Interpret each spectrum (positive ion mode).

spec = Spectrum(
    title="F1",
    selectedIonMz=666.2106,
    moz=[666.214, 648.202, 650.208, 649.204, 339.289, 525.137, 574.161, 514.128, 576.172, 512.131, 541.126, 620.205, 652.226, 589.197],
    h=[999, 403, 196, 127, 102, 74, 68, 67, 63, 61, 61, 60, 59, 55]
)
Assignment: Neutral losses: CH2O2 to 620.205. Candidate ion formulas, none certain: C30H37FN3O11S+ 0.73; C22H41N3O18P+ 0.26. If right, neutral C30H36FN3O11S, [M+H]+. If C30H37FN3O11S+: assigned ions: 648.202 C30H35FN3O10S+, 620.205 C29H35FN3O9S+, 589.197 C29H34FN2O8S+. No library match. RT 5.3 min.

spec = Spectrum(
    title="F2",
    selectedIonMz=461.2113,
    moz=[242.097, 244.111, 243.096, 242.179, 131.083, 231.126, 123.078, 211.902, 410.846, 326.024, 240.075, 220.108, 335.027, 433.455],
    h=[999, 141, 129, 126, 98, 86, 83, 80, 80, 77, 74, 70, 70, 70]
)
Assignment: Best ion formula, uncertain: C18H34N2NaO10+. This ion alone may not settle the call. Confidence 0.69. RT 1.8 min.
Peak assignments: m/z 244.111 C18H14N+ | m/z 123.078 C6H12NaO+

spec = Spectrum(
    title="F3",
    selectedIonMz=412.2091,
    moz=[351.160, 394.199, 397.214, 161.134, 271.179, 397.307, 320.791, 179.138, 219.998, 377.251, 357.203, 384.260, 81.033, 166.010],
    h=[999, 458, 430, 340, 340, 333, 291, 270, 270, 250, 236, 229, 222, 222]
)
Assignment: Neutral losses: H2O to 394.199. No confident formula. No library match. RT 4.3 min.

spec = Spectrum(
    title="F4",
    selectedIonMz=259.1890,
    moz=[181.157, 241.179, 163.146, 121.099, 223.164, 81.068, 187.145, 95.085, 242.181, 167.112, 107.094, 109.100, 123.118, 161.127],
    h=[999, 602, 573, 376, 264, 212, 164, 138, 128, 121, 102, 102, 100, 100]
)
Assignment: C14H27O4+; most likely C14H26O4 as [M+H]+. No structure assigned. Confidence 0.78. RT 4.1 min.
Peak assignments: m/z 241.179 C14H25O3+ (loss of H2O) | m/z 187.145 C14H19+ (loss of H8O4) | m/z 181.157 C12H21O+ (loss of C2H6O3) | m/z 163.146 C12H19+ (loss of C2H8O4) | m/z 121.099 C9H13+ (loss of C5H14O4) | m/z 109.100 C8H13+ (loss of C6H14O4) | m/z 95.085 C7H11+ (loss of C7H16O4) | m/z 81.068 C6H9+ (loss of C8H18O4)

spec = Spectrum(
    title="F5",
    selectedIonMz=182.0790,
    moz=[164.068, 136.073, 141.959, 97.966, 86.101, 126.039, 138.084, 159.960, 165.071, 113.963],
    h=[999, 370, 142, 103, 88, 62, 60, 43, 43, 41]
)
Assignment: C9H12NO3+; most likely C9H11NO3 as [M+H]+. No structure assigned. A better scan would help confirm this. Confidence 0.85. RT 2.5 min.
Peak assignments: m/z 164.068 C9H10NO2+ (loss of H2O)

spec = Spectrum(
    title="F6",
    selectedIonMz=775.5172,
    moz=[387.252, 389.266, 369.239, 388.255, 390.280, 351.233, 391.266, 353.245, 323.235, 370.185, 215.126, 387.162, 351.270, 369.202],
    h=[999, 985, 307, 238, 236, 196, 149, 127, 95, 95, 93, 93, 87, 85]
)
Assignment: Best ion formula, uncertain: C46H72NaO8+. This ion alone may not settle the call. Confidence 0.60. RT 4.9 min.
Peak assignments: m/z 391.266 C20H39O7+ | m/z 387.252 C24H35O4+ | m/z 351.270 C18H39O6+ | m/z 351.233 C17H35O7+ | m/z 215.126 C11H19O4+

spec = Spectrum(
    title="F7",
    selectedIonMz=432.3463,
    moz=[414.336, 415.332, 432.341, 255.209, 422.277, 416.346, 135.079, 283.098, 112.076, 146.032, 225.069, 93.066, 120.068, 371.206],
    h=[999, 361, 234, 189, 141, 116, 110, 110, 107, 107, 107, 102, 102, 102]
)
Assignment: Best ion formula, uncertain: C27H46NO3+. RT 4.3 min.

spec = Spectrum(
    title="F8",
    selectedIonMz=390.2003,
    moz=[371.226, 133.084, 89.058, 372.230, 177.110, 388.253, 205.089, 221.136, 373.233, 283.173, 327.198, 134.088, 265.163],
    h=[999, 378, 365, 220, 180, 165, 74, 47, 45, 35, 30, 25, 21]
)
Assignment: Best ion formula, uncertain: C20H28N3O5+. This ion alone may not settle the call. Some main peaks are unassigned, so the spectrum may be mixed. RT 2.7 min.

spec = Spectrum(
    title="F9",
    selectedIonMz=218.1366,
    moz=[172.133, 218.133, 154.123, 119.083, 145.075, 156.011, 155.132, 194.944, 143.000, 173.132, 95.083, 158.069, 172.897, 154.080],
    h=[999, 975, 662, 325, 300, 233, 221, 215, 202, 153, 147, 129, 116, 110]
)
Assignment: Best ion formula, uncertain: C10H20NO4+. RT 2.3 min.

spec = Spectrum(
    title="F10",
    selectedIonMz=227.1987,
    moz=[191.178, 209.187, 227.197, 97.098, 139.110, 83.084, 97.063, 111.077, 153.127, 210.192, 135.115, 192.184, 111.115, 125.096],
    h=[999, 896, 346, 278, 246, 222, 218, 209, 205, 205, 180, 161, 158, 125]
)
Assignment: [M+H]+ of C14H26O2; a weak lead is delta-Tetradecalactone, CCCCCCCCCC1CCCC(=O)O1 or something close to it. Confidence 0.51. RT 5.4 min.
Peak assignments: m/z 227.197 C14H27O2+ precursor | m/z 209.187 C14H25O+ (loss of H2O) | m/z 191.178 C14H23+ (loss of 2 H2O) | m/z 153.127 C10H17O+ (loss of C4H10O) | m/z 139.110 C9H15O+ (loss of C5H12O) | m/z 125.096 C8H13O+ (loss of C6H14O) | m/z 111.115 C8H15+ (loss of C6H12O2) | m/z 97.063 C6H9O+ (loss of C8H18O) | m/z 83.084 C6H11+ (loss of C8H16O2)
Candidates for C14H26O2 [M+H]+, with the chance of each: delta-Tetradecalactone, CCCCCCCCCC1CCCC(=O)O1 36% | gamma-Tetradecalactone, CCCCCCCCCCC1CCC(=O)O1 7% | 8-heptyloxocan-2-one, CCCCCCCC1CCCCCC(=O)O1 4% | none of these 53%

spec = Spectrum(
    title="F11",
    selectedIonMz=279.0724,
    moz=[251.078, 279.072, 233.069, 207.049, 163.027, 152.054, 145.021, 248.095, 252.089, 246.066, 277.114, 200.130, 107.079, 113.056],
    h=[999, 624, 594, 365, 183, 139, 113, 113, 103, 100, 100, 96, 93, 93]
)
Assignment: Best ion formula, uncertain: C14H12N2NaO3+. This ion alone may not settle the call. RT 2.1 min.

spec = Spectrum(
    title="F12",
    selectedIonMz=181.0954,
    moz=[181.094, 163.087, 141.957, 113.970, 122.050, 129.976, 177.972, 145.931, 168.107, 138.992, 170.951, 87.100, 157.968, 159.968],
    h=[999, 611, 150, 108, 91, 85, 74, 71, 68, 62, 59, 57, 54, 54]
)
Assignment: The ion is C9H13N2O2+. A better scan would help confirm this. RT 1.1 min.

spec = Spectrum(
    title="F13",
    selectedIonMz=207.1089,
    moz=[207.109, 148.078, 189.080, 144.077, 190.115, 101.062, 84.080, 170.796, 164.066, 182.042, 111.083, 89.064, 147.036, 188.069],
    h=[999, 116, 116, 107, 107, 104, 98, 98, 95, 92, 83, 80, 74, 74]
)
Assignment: Best ion formula, uncertain: C9H16N2NaO2+. This ion alone may not settle the call. RT 2.1 min.

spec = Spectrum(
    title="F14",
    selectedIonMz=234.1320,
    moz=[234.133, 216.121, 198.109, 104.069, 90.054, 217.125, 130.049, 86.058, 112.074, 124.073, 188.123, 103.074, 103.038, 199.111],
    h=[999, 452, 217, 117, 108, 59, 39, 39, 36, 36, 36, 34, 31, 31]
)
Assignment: [M+H]+ of C10H19NO5; a weak lead is Hopantenic acid, CC(C)(CO)C(O)C(=O)NCCCC(=O)O or something close to it. Confidence 0.58. RT 2.3 min.
Peak assignments: m/z 234.133 C10H20NO5+ precursor | m/z 216.121 C10H18NO4+ (loss of H2O) | m/z 198.109 C10H16NO3+ (loss of 2 H2O) | m/z 130.049 C5H8NO3+ (loss of C5H12O2) | m/z 124.073 C7H10NO+ (loss of C3H10O4) | m/z 112.074 C6H10NO+ (loss of C4H10O4) | m/z 104.069 C4H10NO2+ (loss of C6H10O3) | m/z 103.074 C5H11O2+ (loss of C5H9NO3) | m/z 103.038 C4H7O3+ (loss of C6H13NO2) | m/z 90.054 C3H8NO2+ (loss of C7H12O3) | m/z 86.058 C4H8NO+ (loss of C6H12O4)
Candidates for C10H19NO5 [M+H]+, with the chance of each: Hopantenic acid, CC(C)(CO)C(O)C(=O)NCCCC(=O)O 21% | none of these 79%

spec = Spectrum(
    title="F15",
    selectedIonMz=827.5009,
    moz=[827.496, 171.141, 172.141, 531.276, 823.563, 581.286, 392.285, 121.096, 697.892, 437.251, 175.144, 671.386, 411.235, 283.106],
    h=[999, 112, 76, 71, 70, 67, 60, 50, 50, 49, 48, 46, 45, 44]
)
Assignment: Best ion formula, uncertain: C38H76NaO17+. This ion alone may not settle the call. RT 5.2 min.

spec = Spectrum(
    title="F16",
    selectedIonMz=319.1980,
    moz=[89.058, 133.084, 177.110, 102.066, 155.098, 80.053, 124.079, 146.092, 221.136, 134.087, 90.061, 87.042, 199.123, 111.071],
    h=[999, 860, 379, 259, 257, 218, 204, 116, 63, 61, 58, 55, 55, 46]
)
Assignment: Low-mass fragments fit 89.058 C4H9O2+, 87.042 C4H7O2+. Possible markers: 89.058 (polyethylene glycol unit). No confident formula. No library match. RT 3.2 min.

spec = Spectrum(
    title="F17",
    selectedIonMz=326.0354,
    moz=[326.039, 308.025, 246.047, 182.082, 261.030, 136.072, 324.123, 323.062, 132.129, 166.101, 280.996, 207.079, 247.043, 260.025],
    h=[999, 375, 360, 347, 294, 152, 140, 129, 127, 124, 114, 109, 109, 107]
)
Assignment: Neutral losses: H2O to 308.025. Candidate ion formulas, none certain: C10H16NO7S2+ 0.16. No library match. RT 2.4 min.

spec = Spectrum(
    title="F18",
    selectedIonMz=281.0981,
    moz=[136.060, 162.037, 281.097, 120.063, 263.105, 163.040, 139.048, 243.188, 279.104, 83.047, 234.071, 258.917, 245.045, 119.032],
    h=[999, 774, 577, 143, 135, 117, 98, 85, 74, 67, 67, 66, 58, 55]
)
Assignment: C10H13N6O4+; most likely C10H12N6O4 as [M+H]+. No structure assigned. Confidence 0.89. RT 2.3 min.
Peak assignments: m/z 281.097 C10H13N6O4+ precursor | m/z 119.032 C4H7O4+ (loss of C6H6N6)

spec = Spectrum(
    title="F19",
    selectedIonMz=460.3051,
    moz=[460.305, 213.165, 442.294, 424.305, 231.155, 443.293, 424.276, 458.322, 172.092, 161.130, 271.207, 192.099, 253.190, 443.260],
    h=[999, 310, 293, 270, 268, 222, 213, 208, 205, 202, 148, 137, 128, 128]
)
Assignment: Best ion formula, uncertain: C27H42NO5+. A better scan would help confirm this. RT 4.3 min.

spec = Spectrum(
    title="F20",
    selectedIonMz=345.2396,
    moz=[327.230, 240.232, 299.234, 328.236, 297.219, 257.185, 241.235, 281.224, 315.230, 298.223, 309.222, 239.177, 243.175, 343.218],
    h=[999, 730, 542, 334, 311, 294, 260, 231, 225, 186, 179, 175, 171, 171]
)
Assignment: Best ion formula, uncertain: C22H33O3+. Confidence 0.84. RT 4.8 min.
Peak assignments: m/z 327.230 C22H31O2+ (loss of H2O) | m/z 315.230 C21H31O2+ (loss of CH2O) | m/z 299.234 C21H31O+ (loss of CH2O2) | m/z 297.219 C21H29O+ (loss of CH4O2) | m/z 281.224 C21H29+ (loss of CH2O2 + H2O) | m/z 239.177 C18H23+ (loss of C4H10O3)

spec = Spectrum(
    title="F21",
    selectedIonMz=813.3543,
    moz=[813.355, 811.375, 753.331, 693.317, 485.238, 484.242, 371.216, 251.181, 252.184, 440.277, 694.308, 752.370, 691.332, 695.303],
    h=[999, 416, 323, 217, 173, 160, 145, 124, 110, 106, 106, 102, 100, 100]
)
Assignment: Neutral losses: C2H4O2 to 753.331. No confident formula. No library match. RT 5.6 min.

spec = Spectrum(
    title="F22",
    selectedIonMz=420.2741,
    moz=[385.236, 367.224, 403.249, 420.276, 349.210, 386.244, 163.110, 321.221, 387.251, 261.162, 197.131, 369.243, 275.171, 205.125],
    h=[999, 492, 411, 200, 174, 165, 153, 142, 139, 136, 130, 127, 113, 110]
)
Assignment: C24H38NO5+; most likely C24H34O5 as [M+NH4]+. No structure assigned. Class: Steroids and steroid derivatives. Confidence 0.84. RT 4.4 min.
Peak assignments: m/z 385.236 C24H33O4+ (loss of H2O + NH3) | m/z 367.224 C24H31O3+ (loss of 2 H2O + NH3) | m/z 321.221 C23H29O+ (loss of CH9NO4) | m/z 197.131 C15H17+ | m/z 163.110 C11H15O+

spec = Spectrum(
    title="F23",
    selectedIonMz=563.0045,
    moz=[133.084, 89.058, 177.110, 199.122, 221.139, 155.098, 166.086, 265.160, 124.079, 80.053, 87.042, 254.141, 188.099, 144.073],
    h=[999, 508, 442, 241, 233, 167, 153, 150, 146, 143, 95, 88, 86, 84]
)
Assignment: Low-mass fragments fit 89.058 C4H9O2+, 87.042 C4H7O2+. Possible markers: 89.058 (polyethylene glycol unit). No confident formula. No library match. RT 4.0 min.

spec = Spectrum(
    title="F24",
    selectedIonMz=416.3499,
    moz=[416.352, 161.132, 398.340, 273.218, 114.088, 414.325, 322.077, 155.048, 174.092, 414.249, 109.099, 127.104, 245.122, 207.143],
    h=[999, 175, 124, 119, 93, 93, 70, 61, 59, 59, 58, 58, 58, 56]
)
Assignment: Tentatively Tomatidine, CC1CCC2(NC1)OC1CC3C4CCC5CC(O)CCC5(C)C4CCC3(C)C1C2C (C27H45NO2, [M+H]+). RT 4.7 min.

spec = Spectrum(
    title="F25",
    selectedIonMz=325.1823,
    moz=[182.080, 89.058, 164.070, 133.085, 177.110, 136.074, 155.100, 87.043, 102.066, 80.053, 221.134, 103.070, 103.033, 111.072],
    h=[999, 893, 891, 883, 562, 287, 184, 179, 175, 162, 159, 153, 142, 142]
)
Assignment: Low-mass fragments fit 89.058 C4H9O2+, 87.043 C4H7O2+. Possible markers: 89.058 (polyethylene glycol unit). No confident formula. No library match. RT 3.2 min.

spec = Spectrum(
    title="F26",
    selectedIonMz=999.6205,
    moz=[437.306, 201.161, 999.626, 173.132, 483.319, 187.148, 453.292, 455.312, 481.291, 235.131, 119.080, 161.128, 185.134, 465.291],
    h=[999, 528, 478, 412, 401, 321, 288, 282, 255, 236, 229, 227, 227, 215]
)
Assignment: Low-mass fragments fit 173.132 C13H17+, 119.080 C4H11N2O2+. No confident formula. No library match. RT 5.8 min.

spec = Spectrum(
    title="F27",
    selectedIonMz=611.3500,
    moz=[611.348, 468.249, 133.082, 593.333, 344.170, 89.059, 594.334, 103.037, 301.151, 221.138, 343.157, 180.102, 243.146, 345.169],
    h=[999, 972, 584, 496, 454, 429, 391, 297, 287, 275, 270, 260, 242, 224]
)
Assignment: Neutral losses: H2O to 593.333. Low-mass fragments fit 103.037 C4H7O3+, 89.059 C4H9O2+. Possible markers: 89.059 (polyethylene glycol unit). No confident formula. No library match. RT 3.8 min.

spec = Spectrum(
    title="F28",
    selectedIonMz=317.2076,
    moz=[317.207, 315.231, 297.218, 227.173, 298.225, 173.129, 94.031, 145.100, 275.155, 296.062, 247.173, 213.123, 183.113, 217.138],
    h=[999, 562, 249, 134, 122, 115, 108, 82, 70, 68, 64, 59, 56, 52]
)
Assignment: Best ion formula, uncertain: C20H29O3+. A better scan would help confirm this. Some main peaks are unassigned, so the spectrum may be mixed. RT 4.8 min.

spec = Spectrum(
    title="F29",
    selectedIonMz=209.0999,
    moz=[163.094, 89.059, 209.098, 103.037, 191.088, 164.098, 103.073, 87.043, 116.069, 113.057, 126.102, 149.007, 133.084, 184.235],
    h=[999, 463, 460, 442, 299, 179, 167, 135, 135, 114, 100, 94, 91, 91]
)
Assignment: C8H17O6+; most likely C8H16O6 as [M+H]+. No structure assigned. Confidence 0.78. RT 2.0 min.
Peak assignments: m/z 209.098 C8H17O6+ precursor | m/z 191.088 C8H15O5+ (loss of H2O) | m/z 163.094 C7H15O4+ (loss of CH2O2) | m/z 133.084 C6H13O3+ (loss of C2H4O3) | m/z 103.037 C4H7O3+ (loss of C4H10O3) | m/z 89.059 C4H9O2+ (loss of C4H8O4) | m/z 87.043 C4H7O2+ (loss of C4H10O4)

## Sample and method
Organism: Homo sapiens
Acquired on: maXis impact HD
Preparation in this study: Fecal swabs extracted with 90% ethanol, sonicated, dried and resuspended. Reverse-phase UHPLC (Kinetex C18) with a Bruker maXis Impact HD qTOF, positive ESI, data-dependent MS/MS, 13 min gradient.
Material: stool (fecal swab)
Method: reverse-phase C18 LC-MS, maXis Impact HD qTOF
Extract: 90% ethanol-water
Study: American Gut Phase 1 - Metabolomics
Keywords: human, stool, fecal, metabolome
